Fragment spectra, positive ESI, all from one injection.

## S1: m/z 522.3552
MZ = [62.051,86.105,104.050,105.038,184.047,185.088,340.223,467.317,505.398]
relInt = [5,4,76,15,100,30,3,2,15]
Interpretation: The ion is C26H53NO7P+. A better scan would help confirm this. Some main peaks are unassigned, so the spectrum may be mixed. It comes off at 1510 s.

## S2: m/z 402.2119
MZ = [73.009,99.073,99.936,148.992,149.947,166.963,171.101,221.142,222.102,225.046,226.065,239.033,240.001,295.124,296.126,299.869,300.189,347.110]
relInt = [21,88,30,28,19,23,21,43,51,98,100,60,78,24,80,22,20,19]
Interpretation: Likely siloxane background ion. A better scan would help confirm this. It comes off at 1510 s.

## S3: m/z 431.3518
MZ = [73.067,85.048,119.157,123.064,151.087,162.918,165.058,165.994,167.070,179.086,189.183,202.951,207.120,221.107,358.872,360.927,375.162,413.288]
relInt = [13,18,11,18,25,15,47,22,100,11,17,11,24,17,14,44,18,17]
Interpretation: Tentative composition C28H47O3+. Some main peaks are unassigned, so the spectrum may be mixed. It comes off at 1511 s.

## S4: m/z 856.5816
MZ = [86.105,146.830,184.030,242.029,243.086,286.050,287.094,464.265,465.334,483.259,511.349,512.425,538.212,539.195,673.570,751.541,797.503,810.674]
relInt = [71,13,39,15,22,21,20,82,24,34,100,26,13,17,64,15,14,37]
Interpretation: Tentative composition C48H84NNaO8P+. A better scan would help confirm this. It comes off at 1511 s.

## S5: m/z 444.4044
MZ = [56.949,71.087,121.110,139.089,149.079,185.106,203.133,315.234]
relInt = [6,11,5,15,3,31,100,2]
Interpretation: The ion is C26H54NO4+. A better scan would help confirm this. Some main peaks are unassigned, so the spectrum may be mixed. It comes off at 1512 s.

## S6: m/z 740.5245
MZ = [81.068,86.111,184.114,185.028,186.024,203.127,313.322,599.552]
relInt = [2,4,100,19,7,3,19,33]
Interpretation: Tentative composition C41H75NO8P+. A better scan would help confirm this. Some main peaks are unassigned, so the spectrum may be mixed. It comes off at 1512 s.

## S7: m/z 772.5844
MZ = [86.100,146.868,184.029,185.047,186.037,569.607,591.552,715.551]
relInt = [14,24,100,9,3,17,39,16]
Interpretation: Tentative composition C43H83NO8P+. A better scan would help confirm this. It comes off at 1513 s.

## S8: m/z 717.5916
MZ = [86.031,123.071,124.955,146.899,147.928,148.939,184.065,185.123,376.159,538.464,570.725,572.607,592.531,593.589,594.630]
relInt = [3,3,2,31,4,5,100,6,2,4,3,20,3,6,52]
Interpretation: Tentative composition C40H82N2O6P+. It comes off at 1514 s.

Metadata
Species: Homo sapiens
Instrument: Orbitrap Eclipse
Sample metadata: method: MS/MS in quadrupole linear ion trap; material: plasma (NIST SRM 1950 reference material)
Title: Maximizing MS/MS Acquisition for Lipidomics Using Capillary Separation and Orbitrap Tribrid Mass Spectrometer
Keywords: lipidomics, nanoLC, tribrid instrument
